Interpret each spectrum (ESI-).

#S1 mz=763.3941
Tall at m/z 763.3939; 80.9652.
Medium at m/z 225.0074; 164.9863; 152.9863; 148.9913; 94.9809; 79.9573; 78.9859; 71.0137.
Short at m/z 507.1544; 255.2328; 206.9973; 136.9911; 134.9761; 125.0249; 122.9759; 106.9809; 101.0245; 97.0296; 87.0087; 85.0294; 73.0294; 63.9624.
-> Tentatively the lipid SQDG 28:3;O2 (C37H64O14S, [M-H]-). (p = 0.66). CE 27.5.
Peak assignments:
- 71.0137: C3H3O2-
- 78.9859: CH3O2S-
- 80.9652: HO3S-
- 85.0294: C4H5O2-
- 87.0087: C3H3O3-
- 94.9809: CH3O3S-
- 106.9809: C2H3O3S-
- 134.9761: C3H3O4S-
- 148.9913: C4H5O4S-
- 152.9863: C3H5O5S-
- 164.9863: C4H5O5S-
- 225.0074: C6H9O7S-
- 763.3939: C37H63O14S- precursor

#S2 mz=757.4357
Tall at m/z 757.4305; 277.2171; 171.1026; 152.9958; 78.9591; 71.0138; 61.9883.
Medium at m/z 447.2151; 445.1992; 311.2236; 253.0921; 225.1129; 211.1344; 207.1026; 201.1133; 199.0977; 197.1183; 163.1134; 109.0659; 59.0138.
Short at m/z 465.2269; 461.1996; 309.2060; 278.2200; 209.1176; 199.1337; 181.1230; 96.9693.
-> By mass alone: 171.1026 C9H15O3-, 163.1134 C11H15O-, 109.0659 C7H9O-, 71.0138 C3H3O2-, 59.0138 C2H3O2-. No confident formula. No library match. CE 27.5.

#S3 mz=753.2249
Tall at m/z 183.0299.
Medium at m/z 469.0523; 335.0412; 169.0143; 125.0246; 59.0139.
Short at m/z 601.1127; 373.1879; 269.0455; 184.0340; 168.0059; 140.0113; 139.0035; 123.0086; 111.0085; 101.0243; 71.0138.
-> Tentative composition C34H41O19-. (p = 0.85). CE 27.5.
Peak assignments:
- 59.0139: C2H3O2-
- 125.0246: C6H5O3-
- 169.0143: C7H5O5-
- 183.0299: C8H7O5-
- 335.0412: C15H11O9-

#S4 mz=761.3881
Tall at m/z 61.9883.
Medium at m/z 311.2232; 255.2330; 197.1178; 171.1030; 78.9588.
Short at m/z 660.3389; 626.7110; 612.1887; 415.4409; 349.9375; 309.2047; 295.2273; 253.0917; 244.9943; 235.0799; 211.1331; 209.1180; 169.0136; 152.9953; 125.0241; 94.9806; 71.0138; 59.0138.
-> By mass alone: 171.1030 C9H15O3-, 71.0138 C3H3O2-, 59.0138 C2H3O2-. No confident formula. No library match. CE 27.5.

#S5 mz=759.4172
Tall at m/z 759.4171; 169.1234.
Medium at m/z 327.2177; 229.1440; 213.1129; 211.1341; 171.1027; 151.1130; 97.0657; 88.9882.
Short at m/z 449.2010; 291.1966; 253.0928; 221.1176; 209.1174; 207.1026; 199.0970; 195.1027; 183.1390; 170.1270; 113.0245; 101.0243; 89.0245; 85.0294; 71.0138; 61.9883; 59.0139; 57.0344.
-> By mass alone: 171.1027 C9H15O3-, 169.1234 C10H17O2-, 151.1130 C10H15O-, 101.0243 C4H5O3-, 97.0657 C6H9O-, 85.0294 C4H5O2-, 71.0138 C3H3O2-, 59.0139 C2H3O2-. No confident formula. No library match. CE 27.5.

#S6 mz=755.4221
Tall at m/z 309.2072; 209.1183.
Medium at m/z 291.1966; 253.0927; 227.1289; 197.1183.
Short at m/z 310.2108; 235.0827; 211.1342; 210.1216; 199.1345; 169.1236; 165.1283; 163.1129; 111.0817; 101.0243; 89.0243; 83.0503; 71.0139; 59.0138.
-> Tentative formulas, best first: C39H63O14-, score 0.86. If C39H63O14-: peaks explained: 309.2072 C18H29O4-, 291.1966 C18H27O3-, 253.0927 C9H17O8-, 227.1289 C12H19O4-, 211.1342 C12H19O3-, 209.1183 C12H17O3-, 197.1183 C11H17O3-, 163.1129 C11H15O-, 111.0817 C7H11O-, 83.0503 C5H7O-, 59.0138 C2H3O2-. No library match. CE 27.5.

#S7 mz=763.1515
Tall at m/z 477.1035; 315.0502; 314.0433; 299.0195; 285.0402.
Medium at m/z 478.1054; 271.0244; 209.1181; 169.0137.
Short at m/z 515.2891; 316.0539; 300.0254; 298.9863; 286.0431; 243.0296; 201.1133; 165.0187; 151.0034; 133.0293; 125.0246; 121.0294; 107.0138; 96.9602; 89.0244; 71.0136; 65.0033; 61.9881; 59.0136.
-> Tentative composition C37H31O18-. (p = 0.61). CE 27.5.
Peak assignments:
- 125.0246: C6H5O3-
- 133.0293: C8H5O2-
- 165.0187: C8H5O4-
- 169.0137: C7H5O5-
- 209.1181: C12H17O3-
- 243.0296: C13H7O5-
- 285.0402: C15H9O6-
- 314.0433: C16H10O7-•
- 477.1035: C22H21O12-

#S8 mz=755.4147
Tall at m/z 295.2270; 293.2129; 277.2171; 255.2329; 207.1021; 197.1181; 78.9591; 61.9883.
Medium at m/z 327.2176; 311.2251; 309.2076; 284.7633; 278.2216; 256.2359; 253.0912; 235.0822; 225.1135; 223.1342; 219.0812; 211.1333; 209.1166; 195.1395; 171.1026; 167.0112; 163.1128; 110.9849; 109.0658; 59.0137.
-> By mass alone: 171.1026 C9H15O3-, 163.1128 C11H15O-, 109.0658 C7H9O-, 59.0137 C2H3O2-. No confident formula. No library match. CE 27.5.

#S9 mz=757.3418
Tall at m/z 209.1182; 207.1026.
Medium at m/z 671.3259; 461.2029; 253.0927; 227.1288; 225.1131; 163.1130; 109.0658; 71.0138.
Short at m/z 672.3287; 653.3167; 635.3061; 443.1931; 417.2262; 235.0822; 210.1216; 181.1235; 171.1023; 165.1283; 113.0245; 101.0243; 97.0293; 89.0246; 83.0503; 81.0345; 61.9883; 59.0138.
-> Tentative composition C34H58ClO16-. (p = 0.56). CE 27.5.
Peak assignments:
- 59.0138: C2H3O2-
- 71.0138: C3H3O2-
- 83.0503: C5H7O-
- 109.0658: C7H9O-
- 163.1130: C11H15O-
- 207.1026: C12H15O3-
- 209.1182: C12H17O3-
- 225.1131: C12H17O4-
- 227.1288: C12H19O4-
- 235.0822: C9H15O7-
- 253.0927: C9H17O8-
- 461.2029: C21H33O11-
- 635.3061: C27H52ClO14-
- 653.3167: C27H54ClO15-

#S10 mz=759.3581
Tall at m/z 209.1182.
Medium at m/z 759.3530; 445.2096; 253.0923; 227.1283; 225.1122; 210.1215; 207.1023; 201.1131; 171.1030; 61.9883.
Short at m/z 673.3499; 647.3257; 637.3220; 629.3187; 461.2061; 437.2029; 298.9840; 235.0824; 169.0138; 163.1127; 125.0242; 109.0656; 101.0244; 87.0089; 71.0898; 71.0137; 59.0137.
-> By mass alone: 171.1030 C9H15O3-, 125.0242 C6H5O3-, 87.0089 C3H3O3-, 71.0137 C3H3O2-. No confident formula. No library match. CE 27.5.

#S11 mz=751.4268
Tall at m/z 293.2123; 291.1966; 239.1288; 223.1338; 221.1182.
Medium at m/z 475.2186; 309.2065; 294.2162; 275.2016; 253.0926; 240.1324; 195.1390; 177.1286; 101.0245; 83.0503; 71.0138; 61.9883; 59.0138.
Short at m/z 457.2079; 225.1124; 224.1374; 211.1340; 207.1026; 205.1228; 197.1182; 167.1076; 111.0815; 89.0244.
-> By mass alone: 111.0815 C7H11O-, 101.0245 C4H5O3-, 89.0244 C3H5O3-, 83.0503 C5H7O-, 71.0138 C3H3O2-, 59.0138 C2H3O2-. No confident formula. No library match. CE 27.5.

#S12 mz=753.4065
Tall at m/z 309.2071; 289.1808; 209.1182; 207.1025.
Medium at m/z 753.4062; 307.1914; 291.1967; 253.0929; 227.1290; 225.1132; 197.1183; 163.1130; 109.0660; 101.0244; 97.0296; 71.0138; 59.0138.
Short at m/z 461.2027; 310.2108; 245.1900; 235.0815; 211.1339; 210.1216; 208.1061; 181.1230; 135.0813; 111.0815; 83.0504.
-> Ion C39H61O14-, likely [M-H]- of C39H62O14; structure open. (p = 0.75). CE 27.5.
Peak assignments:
- 59.0138: C2H3O2-
- 71.0138: C3H3O2-
- 83.0504: C5H7O-
- 97.0296: C5H5O2-
- 101.0244: C4H5O3-
- 109.0660: C7H9O-
- 111.0815: C7H11O-
- 135.0813: C9H11O-
- 163.1130: C11H15O-
- 181.1230: C11H17O2-
- 197.1183: C11H17O3-
- 207.1025: C12H15O3-
- 209.1182: C12H17O3-
- 211.1339: C12H19O3-
- 225.1132: C12H17O4-
- 227.1290: C12H19O4-
- 253.0929: C9H17O8-
- 289.1808: C18H25O3-
- 291.1967: C18H27O3-
- 307.1914: C18H27O4-
- 309.2071: C18H29O4-
- 461.2027: C21H33O11-
- 753.4062: C39H61O14- precursor

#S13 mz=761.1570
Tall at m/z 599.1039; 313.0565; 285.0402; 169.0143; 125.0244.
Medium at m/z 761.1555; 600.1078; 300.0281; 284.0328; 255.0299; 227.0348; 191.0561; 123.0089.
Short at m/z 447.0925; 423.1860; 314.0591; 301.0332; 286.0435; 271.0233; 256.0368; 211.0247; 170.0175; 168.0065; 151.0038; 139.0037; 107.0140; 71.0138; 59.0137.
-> Mass differences fit C6H10O5 to 599.1039. By mass alone: 125.0244 C6H5O3-. No confident formula. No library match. CE 27.5.

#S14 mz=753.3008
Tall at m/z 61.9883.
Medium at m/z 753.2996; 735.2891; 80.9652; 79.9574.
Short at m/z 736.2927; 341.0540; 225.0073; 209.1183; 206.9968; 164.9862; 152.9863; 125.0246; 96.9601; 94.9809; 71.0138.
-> Tentative formulas, best first: C38H49N4O8S2-, score 0.20. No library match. CE 27.5.

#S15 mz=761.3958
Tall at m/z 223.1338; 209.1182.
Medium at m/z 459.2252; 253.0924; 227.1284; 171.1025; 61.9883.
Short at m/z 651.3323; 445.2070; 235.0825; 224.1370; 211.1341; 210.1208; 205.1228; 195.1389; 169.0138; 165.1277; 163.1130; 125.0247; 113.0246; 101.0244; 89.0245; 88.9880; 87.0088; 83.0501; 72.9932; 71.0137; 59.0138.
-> By mass alone: 171.1025 C9H15O3-, 87.0088 C3H3O3-, 83.0501 C5H7O-, 71.0137 C3H3O2-, 59.0138 C2H3O2-. No confident formula. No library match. CE 27.5.

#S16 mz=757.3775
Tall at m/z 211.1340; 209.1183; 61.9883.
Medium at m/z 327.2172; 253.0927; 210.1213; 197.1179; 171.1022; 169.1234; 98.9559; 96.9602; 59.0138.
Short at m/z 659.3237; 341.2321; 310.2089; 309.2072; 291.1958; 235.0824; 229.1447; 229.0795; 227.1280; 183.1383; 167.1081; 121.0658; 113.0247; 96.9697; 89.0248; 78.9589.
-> Tentative composition C35H62ClO15-. (p = 0.56). CE 27.5.
Peak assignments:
- 59.0138: C2H3O2-
- 78.9589: CClO2-
- 96.9697: CH2ClO3-
- 169.1234: C10H17O2-
- 171.1022: C9H15O3-
- 197.1179: C11H17O3-
- 209.1183: C12H17O3-
- 211.1340: C12H19O3-
- 235.0824: C9H15O7-
- 253.0927: C9H17O8-
- 309.2072: C18H29O4-
- 327.2172: C18H31O5-

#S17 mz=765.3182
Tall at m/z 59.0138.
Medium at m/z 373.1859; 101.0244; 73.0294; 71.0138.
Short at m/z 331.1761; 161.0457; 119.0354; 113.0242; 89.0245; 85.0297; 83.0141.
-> Ion C34H53O19-, likely [M+HCOO]- of C33H52O17; structure open. (p = 0.74). CE 27.5.
Peak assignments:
- 59.0138: C2H3O2-
- 71.0138: C3H3O2-
- 73.0294: C3H5O2-
- 89.0245: C3H5O3-
- 101.0244: C4H5O3-
- 113.0242: C5H5O3-
- 331.1761: C16H27O7-

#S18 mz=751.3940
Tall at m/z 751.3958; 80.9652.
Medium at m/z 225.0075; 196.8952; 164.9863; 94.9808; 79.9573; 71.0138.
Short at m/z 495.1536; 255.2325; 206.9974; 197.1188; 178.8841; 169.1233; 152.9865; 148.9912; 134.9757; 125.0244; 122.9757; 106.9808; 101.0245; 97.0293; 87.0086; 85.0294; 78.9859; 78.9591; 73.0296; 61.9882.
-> By mass alone: 71.0138 C3H3O2-. Tentative formulas, best first: C36H63O14S-, score 0.35. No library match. CE 27.5.

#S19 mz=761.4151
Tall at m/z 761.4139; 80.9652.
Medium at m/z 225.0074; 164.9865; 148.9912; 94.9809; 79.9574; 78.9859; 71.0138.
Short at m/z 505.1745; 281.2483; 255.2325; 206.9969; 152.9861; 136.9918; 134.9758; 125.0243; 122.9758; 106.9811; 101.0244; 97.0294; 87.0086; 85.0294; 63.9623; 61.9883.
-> Tentatively the lipid SQDG 29:3;O (C38H66O13S, [M-H]-). (p = 0.56). CE 27.5.
Peak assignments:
- 71.0138: C3H3O2-
- 78.9859: CH3O2S-
- 80.9652: HO3S-
- 94.9809: CH3O3S-
- 106.9811: C2H3O3S-
- 122.9758: C2H3O4S-
- 134.9758: C3H3O4S-
- 148.9912: C4H5O4S-
- 152.9861: C3H5O5S-
- 164.9865: C4H5O5S-
- 225.0074: C6H9O7S-
- 761.4139: C38H65O13S- precursor

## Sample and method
Study organism: Toxicodendron succedaneum
Acquired on: Q Exactive
Title: Reference metabolome of Toxicodendron succedaneum, several tissues, redundant spectra removed
